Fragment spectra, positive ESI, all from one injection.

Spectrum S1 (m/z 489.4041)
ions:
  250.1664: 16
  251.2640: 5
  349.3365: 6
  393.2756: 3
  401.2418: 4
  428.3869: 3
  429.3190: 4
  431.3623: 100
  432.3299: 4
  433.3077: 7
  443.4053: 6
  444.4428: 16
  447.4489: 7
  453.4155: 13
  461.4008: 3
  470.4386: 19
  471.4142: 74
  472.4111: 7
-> Ion formula probably C30H53N2O3+. A better scan would help confirm this. RT 16.3 min.

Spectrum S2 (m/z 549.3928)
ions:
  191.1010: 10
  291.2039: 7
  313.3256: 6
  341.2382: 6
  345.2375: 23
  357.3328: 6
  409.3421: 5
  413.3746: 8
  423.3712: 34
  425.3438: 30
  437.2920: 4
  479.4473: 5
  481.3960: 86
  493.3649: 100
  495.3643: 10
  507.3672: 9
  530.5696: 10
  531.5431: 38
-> Ion formula probably C36H53O4+. A better scan would help confirm this. Much of the strong signal is not assigned to this ion. RT 16.4 min.

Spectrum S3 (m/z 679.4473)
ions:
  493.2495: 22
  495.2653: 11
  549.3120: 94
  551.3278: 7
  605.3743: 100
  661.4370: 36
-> Mass differences fit H2O to 661.4370. Formula candidates: C32H63N4O11+ (97% of fragment height). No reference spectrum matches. RT 16.6 min.

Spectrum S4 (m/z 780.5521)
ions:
  183.9920: 100  # C7H5O4P+•
  762.7005: 15
-> Ion formula probably C44H79NO8P+. Class: Glycerophospholipids. RT 16.6 min.

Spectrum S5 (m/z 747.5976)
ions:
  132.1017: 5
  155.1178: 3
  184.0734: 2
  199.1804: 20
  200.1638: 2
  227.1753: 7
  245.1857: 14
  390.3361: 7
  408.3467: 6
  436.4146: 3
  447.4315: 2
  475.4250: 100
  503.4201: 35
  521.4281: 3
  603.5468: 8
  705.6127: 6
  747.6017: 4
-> Formula candidates: C41H84N2O7P+ (95% of fragment height). The first would be C41H83N2O7P as [M+H]+. Under C41H84N2O7P+: fragment formulas: 503.4201 C29H60O4P+, 475.4250 C28H60O3P+, 408.3467 C25H46NO3+, 390.3361 C25H44NO2+, 245.1857 C12H25N2O3+, 227.1753 C12H23N2O2+, 199.1804 C11H23N2O+, 132.1017 C6H14NO2+. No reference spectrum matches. RT 16.6 min.

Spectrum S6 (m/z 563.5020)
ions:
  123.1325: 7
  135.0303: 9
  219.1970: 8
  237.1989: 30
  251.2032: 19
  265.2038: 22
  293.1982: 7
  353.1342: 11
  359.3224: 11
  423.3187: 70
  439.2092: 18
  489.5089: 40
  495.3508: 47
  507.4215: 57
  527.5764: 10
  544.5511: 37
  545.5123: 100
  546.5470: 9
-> Ion formula probably C36H67O4+. A better scan would help confirm this. Much of the strong signal is not assigned to this ion. RT 16.6 min.

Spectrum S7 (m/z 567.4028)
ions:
  95.0851: 30  # C7H11+
  97.1008: 16  # C7H13+
  109.1009: 28  # C8H13+
  121.1013: 15  # C9H13+
  135.1165: 16  # C10H15+
  165.0908: 28  # C10H13O2+
  223.0963: 62  # C12H15O4+
  239.0913: 100  # C12H15O5+
  289.1438: 33  # C17H21O4+
  295.1536: 85  # C16H23O5+
  307.1538: 28  # C17H23O5+
  345.2060: 48  # C21H29O4+
  363.2159: 49  # C21H31O5+
  464.2198: 25
  471.3280: 22
  495.2370: 21
  499.3439: 19
  549.4273: 21
-> [M+H]+ of C36H54O5; a weak lead is Furoadhyperforin B, CCC(C)C(=O)C12C(=O)C3=C(OC(C(C)(C)O)C3)C(CC=C(C)C)(CC(CC=C(C)C)C1(C)CCC=C(C)C)C2=O or something close to it. Class: Prenol lipids. RT 16.6 min.

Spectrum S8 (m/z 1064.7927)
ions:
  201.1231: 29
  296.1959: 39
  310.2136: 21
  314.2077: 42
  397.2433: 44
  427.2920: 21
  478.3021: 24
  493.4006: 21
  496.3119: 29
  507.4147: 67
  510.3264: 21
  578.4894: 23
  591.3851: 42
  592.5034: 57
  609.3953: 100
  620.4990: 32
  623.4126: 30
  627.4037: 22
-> No confident formula. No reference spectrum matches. RT 16.8 min.

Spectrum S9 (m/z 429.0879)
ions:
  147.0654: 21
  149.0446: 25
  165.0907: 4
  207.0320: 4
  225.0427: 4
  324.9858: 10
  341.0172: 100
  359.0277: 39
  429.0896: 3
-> Likely siloxane background ion. RT 16.8 min.

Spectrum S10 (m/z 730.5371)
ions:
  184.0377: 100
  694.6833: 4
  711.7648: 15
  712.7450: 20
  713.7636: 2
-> Ion formula probably C40H77NO8P+. A better scan would help confirm this. RT 16.9 min.

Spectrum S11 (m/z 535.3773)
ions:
  95.0852: 3
  135.1166: 5  # C10H15+
  219.1013: 3
  221.0806: 9  # C12H13O4+
  275.1273: 4
  277.1431: 25  # C16H21O4+
  285.1481: 7  # C18H21O3+
  325.1792: 3
  341.2105: 17  # C22H29O3+ (loss of C13H22O)
  343.1900: 100  # C21H27O4+ (loss of C14H24)
  345.2055: 3
  393.2417: 4  # C26H33O3+ (loss of C9H18O)
  397.2376: 4
  399.2525: 8  # C25H35O4+ (loss of C10H16)
  411.2526: 16  # C26H35O4+ (loss of C9H16)
  423.1711: 10
  467.3150: 12  # C30H43O4+ (loss of C5H8)
  479.2338: 46
-> Ion formula probably C35H51O4+. Class: Prenol lipids. RT 16.9 min.

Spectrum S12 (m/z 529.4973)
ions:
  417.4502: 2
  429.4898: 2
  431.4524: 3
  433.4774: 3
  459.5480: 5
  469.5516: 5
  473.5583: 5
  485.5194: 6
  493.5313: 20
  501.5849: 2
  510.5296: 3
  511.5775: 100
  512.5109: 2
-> Ion formula probably C36H65O2+. A better scan would help confirm this. Much of the strong signal is not assigned to this ion. RT 16.9 min.

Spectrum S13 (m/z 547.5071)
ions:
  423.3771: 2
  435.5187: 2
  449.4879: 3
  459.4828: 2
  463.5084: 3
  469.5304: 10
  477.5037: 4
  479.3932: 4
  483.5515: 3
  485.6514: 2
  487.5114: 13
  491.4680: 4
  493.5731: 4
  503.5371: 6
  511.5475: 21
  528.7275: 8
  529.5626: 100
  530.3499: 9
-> Ion formula probably C36H67O3+. A better scan would help confirm this. Much of the strong signal is not assigned to this ion. RT 16.9 min.

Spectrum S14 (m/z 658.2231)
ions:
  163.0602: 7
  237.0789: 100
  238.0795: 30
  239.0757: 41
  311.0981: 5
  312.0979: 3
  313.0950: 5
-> Formula candidates: C34H37NNaO11+ (100% of fragment height). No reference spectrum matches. RT 17.0 min.

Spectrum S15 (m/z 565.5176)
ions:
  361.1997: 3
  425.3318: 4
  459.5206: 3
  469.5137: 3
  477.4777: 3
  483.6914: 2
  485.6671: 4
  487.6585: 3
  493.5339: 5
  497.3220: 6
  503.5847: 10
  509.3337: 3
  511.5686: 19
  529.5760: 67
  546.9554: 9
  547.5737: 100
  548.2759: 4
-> Ion formula probably C36H69O4+. Much of the strong signal is not assigned to this ion. RT 17.0 min.

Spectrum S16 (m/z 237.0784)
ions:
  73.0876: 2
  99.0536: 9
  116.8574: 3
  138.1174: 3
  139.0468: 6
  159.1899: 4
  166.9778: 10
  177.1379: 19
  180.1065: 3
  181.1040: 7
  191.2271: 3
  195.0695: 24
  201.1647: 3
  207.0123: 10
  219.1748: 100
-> Ion formula probably C12H14ClN2O+. A better scan would help confirm this. Much of the strong signal is not assigned to this ion. RT 17.1 min.

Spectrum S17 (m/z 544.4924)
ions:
  95.0851: 2
  121.1011: 2
  244.2267: 11  # C14H30NO2+
  252.2684: 10  # C17H34N+
  254.2477: 4  # C16H32NO+
  264.2681: 41  # C18H34N+
  265.2521: 19  # C18H33O+
  268.2632: 2
  270.2789: 3
  272.2578: 2
  282.2787: 100  # C18H36NO+
  286.2371: 3
  300.2892: 47  # C18H38NO2+
  318.2997: 6  # C18H40NO3+
  478.4619: 2
  490.4614: 5  # C32H60NO2+ (loss of 3 H2O)
  508.4721: 34  # C32H62NO3+ (loss of 2 H2O)
  526.4821: 80  # C32H64NO4+ (loss of H2O)
-> A weak lead: Cer 32:0;O4, C32H65NO5, [M+H]+. RT 17.1 min.

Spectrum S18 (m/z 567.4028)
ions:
  95.0850: 37  # C7H11+
  97.1007: 15  # C7H13+
  109.1008: 32  # C8H13+
  123.1166: 20  # C9H15+
  135.1167: 17  # C10H15+
  149.1325: 17  # C11H17+
  223.0963: 28  # C12H15O4+
  239.0909: 38  # C12H15O5+
  291.1220: 57  # C16H19O5+
  295.1533: 20  # C16H23O5+
  345.2055: 16  # C21H29O4+
  447.3810: 21  # C29H51O3+ (loss of C7H4O2)
  469.3642: 18  # C31H49O3+ (loss of C5H6O2)
  471.3255: 42  # C33H43O2+ (loss of C3H12O3)
  475.4503: 100
  483.3239: 35  # C34H43O2+ (loss of C2H12O3)
  493.4636: 17
  549.4241: 22
-> C36H55O5+; most likely C36H54O5 as [M+H]+. No structure assigned. RT 17.1 min.

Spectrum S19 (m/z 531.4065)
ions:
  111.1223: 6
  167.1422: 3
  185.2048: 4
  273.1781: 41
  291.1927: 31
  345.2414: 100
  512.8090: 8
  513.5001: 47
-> Ion formula probably C30H59O5S+. A better scan would help confirm this. Much of the strong signal is not assigned to this ion. RT 17.2 min.

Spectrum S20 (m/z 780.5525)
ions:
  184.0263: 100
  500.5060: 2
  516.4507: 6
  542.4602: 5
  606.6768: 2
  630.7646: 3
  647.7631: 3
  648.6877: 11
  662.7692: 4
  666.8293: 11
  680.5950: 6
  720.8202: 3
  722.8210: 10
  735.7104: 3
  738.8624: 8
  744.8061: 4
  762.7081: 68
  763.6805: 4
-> Ion formula probably C44H79NO8P+. A better scan would help confirm this. Much of the strong signal is not assigned to this ion. RT 17.2 min.

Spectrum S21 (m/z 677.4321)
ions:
  147.0802: 5  # C10H11O+
  184.0732: 4
  203.1428: 7  # C14H19O+
  359.1401: 8  # C20H24O4P+
  415.2028: 43  # C24H32O4P+
  435.1719: 2
  453.1819: 8  # C26H30O5P+
  471.2654: 15  # C28H40O4P+
  491.2340: 18  # C30H36O4P+ (loss of C12H26O)
  495.2654: 11  # C30H40O4P+ (loss of C12H22O)
  509.2442: 40  # C30H38O5P+ (loss of C12H24)
  547.2969: 37  # C34H44O4P+ (loss of C8H18O)
  551.3284: 7  # C34H48O4P+ (loss of C8H14O)
  565.3071: 100  # C34H46O5P+ (loss of C8H16)
  603.3595: 36  # C38H52O4P+ (loss of C4H10O)
  621.3695: 75  # C38H54O5P+ (loss of C4H8)
  659.4214: 25  # C42H60O4P+ (loss of H2O)
  677.4308: 19  # C42H62O5P+ precursor
-> Ion formula probably C42H62O5P+. RT 17.3 min.

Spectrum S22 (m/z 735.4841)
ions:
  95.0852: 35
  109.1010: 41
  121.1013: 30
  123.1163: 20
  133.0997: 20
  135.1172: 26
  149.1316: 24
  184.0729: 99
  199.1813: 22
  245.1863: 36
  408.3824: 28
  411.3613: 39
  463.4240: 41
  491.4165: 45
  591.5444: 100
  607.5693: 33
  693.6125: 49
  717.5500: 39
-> By mass alone: 149.1316 C11H17+, 135.1172 C10H15+, 123.1163 C9H15+, 121.1013 C9H13+, 109.1010 C8H13+, 95.0852 C7H11+. No confident formula. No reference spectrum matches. RT 17.3 min.

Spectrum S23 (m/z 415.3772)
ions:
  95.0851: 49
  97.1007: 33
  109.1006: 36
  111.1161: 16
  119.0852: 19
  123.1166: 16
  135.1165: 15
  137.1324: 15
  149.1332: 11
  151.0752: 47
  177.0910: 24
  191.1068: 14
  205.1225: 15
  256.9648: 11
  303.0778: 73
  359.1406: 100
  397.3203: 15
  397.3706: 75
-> C25H51O4+; most likely C25H50O4 as [M+H]+. No structure assigned. RT 17.3 min.

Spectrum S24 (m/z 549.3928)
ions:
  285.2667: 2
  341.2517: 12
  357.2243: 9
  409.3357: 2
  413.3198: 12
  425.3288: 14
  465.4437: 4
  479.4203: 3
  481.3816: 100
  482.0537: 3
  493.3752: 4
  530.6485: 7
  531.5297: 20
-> Ion formula probably C36H53O4+. A better scan would help confirm this. RT 17.3 min.

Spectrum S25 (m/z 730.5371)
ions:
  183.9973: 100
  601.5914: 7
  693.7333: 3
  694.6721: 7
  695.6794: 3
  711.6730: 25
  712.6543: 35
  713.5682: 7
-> Ion formula probably C40H77NO8P+. A better scan would help confirm this. Much of the strong signal is not assigned to this ion. RT 17.4 min.

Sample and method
Source given for the study: soil microbial community
Acquired on: LTQ Orbitrap Velos Pro
Study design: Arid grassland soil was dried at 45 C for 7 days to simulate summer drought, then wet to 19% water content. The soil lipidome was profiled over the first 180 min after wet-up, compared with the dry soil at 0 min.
Run details: time: 20 min after wet-up; treatment: rewetting with water to 19% gravimetric water; material: arid grassland soil; method: LC-MS/MS positive mode, reversed-phase lipidomics
Title: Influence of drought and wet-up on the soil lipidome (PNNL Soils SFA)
Keywords: soil lipidomics, drought, wet-up
MassIVE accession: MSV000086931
